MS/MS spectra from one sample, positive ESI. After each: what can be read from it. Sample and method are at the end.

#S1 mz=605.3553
**strong** 159.114 [C7H15N2O2+]	173.130 [C8H17N2O2+]	187.109 [C8H15N2O3+]	369.217 [C19H31NO6+•]
**medium** 86.098 [C5H12N+]	201.125 [C9H17N2O3+]	219.137	296.198 [C15H26N3O3+]	300.195	387.226
**weak** 183.116	188.112	255.173	282.177 [C9H24N5O5+]	288.157 [C12H22N3O5+]	306.167 [C12H24N3O6+]	351.207	370.221	388.233 [C19H34NO7+]	419.255 [C23H35N2O5+]	482.301 [C23H40N5O6+]	605.354 [C26H49N6O10+ (precursor)]
Call: [M+H]+ of C26H48N6O10; a weak lead is CC(C)CC(NC(=O)C(CO)NC(=O)C(CC(C)C)NC(=O)C(NC(=O)C(N)CO)C(C)C)C(=O)NC(CO)C(=O)O or something close to it. Eluted at 229 s.
Ranked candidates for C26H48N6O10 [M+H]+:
CC(C)CC(NC(=O)C(CO)NC(=O)C(CC(C)C)NC(=O)C(NC(=O)C(N)CO)C(C)C)C(=O)NC(CO)C(=O)O: 0.18
not listed: 0.82

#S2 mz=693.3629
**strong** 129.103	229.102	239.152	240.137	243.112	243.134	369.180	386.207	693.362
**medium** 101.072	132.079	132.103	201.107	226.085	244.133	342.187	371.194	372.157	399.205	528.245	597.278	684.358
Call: Fragments with one fitting formula: 132.103 C6H14NO2+, 129.103 C6H13N2O+. No formula scored well. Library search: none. Eluted at 229 s.

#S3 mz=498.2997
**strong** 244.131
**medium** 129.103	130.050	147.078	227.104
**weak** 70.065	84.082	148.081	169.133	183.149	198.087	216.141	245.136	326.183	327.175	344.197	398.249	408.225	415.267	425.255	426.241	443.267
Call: Fragments with one fitting formula: 130.050 C5H8NO3+, 129.103 C6H13N2O+, 84.082 C5H10N+, 70.065 C4H8N+. No formula scored well. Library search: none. Eluted at 211 s.

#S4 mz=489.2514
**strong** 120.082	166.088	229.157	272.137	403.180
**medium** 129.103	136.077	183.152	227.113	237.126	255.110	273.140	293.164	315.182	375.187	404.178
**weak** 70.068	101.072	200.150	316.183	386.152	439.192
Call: Fragments with one fitting formula: 129.103 C6H13N2O+, 101.072 C4H9N2O+. No formula scored well. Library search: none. Eluted at 234 s.

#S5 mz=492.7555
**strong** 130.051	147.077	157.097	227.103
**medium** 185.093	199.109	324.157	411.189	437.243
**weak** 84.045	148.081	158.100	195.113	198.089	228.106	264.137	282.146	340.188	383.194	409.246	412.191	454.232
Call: Fragments with one fitting formula: 130.051 C5H8NO3+, 84.045 C4H6NO+. No formula scored well. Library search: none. Eluted at 200 s.

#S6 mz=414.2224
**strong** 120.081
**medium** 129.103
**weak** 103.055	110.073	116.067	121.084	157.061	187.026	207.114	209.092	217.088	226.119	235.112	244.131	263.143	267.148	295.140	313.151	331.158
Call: Fragments with one fitting formula: 157.061 C6H9N2O3+, 120.081 C8H10N+, 103.055 C8H7+. Commonly read as 120.081 (phenylalanine immonium), though other structures fit. No formula scored well. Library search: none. Eluted at 222 s.

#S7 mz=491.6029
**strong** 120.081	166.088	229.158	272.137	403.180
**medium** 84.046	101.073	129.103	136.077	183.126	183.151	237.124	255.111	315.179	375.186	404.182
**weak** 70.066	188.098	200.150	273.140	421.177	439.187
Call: Fragments with one fitting formula: 136.077 C8H10NO+, 129.103 C6H13N2O+, 120.081 C8H10N+. Commonly read as 136.077 (tyrosine immonium), 120.081 (phenylalanine immonium), though other structures fit. No formula scored well. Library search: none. Eluted at 234 s.

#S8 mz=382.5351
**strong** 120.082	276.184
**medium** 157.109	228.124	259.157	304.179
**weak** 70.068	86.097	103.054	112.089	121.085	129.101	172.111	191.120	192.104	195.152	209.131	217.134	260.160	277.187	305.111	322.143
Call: Fragments with one fitting formula: 120.082 C8H10N+, 103.054 C8H7+, 86.097 C5H12N+. Commonly read as 120.082 (phenylalanine immonium), though other structures fit. No formula scored well. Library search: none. Eluted at 213 s.

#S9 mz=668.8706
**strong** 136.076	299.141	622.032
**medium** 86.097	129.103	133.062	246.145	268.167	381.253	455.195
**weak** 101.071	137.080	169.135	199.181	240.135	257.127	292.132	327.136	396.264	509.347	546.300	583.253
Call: Fragments with one fitting formula: 169.135 C9H17N2O+, 136.076 C8H10NO+, 129.103 C6H13N2O+, 101.071 C4H9N2O+, 86.097 C5H12N+. Commonly read as 136.076 (tyrosine immonium), 86.097 (leucine or isoleucine immonium), though other structures fit. No formula scored well. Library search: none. Eluted at 223 s.

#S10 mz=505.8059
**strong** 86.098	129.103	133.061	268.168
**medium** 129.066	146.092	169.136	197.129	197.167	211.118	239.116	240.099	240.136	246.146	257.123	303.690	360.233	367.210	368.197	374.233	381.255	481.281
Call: Fragments with one fitting formula: 146.092 C5H12N3O2+, 129.103 C6H13N2O+, 129.066 C5H9N2O2+. No formula scored well. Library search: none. Eluted at 207 s.

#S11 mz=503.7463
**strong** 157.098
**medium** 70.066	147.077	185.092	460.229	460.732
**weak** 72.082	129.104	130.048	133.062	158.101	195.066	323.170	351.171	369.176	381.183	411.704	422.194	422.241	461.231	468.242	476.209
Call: Fragments with one fitting formula: 147.077 C5H11N2O3+, 72.082 C4H10N+, 70.066 C4H8N+. Commonly read as 70.066 (proline immonium), though other structures fit. No formula scored well. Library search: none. Eluted at 202 s.

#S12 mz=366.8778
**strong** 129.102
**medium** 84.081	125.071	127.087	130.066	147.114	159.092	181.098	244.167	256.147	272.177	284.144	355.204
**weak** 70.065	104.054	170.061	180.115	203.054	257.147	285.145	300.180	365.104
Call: Fragments with one fitting formula: 159.092 C10H11N2+, 130.066 C9H8N+, 127.087 C6H11N2O+, 84.081 C5H10N+, 70.065 C4H8N+. Commonly read as 159.092 (tryptophan immonium), 130.066 (indole methylene), 84.081 (lysine or pipecolate immonium), though other structures fit. No formula scored well. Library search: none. Eluted at 211 s.

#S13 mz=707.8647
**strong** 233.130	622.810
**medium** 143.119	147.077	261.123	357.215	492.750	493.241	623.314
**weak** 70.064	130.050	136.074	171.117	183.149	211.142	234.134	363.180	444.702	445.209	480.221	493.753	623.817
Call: Fragments with one fitting formula: 171.117 C13H15+, 130.050 C5H8NO3+, 70.064 C4H8N+. No formula scored well. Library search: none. Eluted at 223 s.

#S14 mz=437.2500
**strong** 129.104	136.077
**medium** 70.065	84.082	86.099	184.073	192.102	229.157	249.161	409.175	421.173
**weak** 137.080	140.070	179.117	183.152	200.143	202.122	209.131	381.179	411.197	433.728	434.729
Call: Fragments with one fitting formula: 136.077 C8H10NO+, 84.082 C5H10N+, 70.065 C4H8N+. Commonly read as 136.077 (tyrosine immonium), 84.082 (lysine or pipecolate immonium), 70.065 (proline immonium), though other structures fit. No formula scored well. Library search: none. Eluted at 235 s.

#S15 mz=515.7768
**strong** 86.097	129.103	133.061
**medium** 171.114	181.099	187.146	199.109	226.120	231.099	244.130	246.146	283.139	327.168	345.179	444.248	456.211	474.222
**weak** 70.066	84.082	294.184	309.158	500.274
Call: Fragments with one fitting formula: 86.097 C5H12N+, 70.066 C4H8N+. Commonly read as 86.097 (leucine or isoleucine immonium), though other structures fit. No formula scored well. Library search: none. Eluted at 213 s.

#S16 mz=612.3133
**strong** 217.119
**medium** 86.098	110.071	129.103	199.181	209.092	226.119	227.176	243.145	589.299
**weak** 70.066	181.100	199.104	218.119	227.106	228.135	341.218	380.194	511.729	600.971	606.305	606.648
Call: Fragments with one fitting formula: 110.071 C5H8N3+, 70.066 C4H8N+. Commonly read as 110.071 (histidine immonium), though other structures fit. No formula scored well. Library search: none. Eluted at 201 s.

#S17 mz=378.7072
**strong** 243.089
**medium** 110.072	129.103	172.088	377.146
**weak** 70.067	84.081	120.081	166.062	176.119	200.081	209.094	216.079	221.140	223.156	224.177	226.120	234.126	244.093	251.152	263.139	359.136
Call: Fragments with one fitting formula: 120.081 C8H10N+, 84.081 C5H10N+. No formula scored well. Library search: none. Eluted at 197 s.

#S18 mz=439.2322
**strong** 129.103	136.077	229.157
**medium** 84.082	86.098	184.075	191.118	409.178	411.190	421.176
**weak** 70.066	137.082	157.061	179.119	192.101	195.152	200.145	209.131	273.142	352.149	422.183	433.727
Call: Fragments with one fitting formula: 136.077 C8H10NO+, 70.066 C4H8N+. Commonly read as 136.077 (tyrosine immonium), though other structures fit. No formula scored well. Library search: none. Eluted at 235 s.

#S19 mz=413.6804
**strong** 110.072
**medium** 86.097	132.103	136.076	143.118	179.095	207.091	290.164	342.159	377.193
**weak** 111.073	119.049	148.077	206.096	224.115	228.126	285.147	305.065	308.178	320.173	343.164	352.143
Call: Fragments with one fitting formula: 132.103 C6H14NO2+, 86.097 C5H12N+. Commonly read as 86.097 (leucine or isoleucine immonium), though other structures fit. No formula scored well. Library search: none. Eluted at 225 s.

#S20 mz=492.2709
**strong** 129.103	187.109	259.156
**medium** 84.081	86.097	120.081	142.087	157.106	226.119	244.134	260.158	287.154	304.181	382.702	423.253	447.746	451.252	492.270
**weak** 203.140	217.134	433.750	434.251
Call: Fragments with one fitting formula: 129.103 C6H13N2O+, 120.081 C8H10N+, 86.097 C5H12N+, 84.081 C5H10N+. Commonly read as 120.081 (phenylalanine immonium), 86.097 (leucine or isoleucine immonium), 84.081 (lysine or pipecolate immonium), though other structures fit. No formula scored well. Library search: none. Eluted at 215 s.

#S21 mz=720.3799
**strong** 270.146	288.157	359.194	442.232 [C19H32N5O7+]	460.242	555.317
**medium** 187.145 [C9H19N2O2+]	189.088	215.139 [C10H19N2O3+]	254.151 [C12H20N3O3+]	261.146	271.148	272.160 [C12H22N3O4+]	362.194	415.221	424.221	433.231	461.246	537.307	573.326	702.366 [C30H52N7O12+ (H2O lost)]	720.380 [C30H54N7O13+ (precursor)]
Call: C30H54N7O13+; most likely C30H53N7O13 as [M+H]+. No structure assigned. Eluted at 197 s.

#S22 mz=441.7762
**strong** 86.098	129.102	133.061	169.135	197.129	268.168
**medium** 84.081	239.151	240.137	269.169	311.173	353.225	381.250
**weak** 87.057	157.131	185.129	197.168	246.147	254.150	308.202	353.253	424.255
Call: Fragments with one fitting formula: 84.081 C5H10N+. Commonly read as 84.081 (lysine or pipecolate immonium), though other structures fit. No formula scored well. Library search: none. Eluted at 206 s.

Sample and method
Source given for the study: food fermentation metagenome
MS platform: maXis
Preparation in this study: Standard ethanol extraction; C18 reversed-phase UHPLC, Bruker maXis Impact, positive polarity data-dependent LC-MS/MS.
Food description: strawberry greek yogurt
Material: Yogurt_fruit_variety_whole_milk
Method: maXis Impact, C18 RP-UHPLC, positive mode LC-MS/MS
Extract: ethanol
Dose: 12 uL injection
Project: GFOP - Food - Plate4 fermented
MassIVE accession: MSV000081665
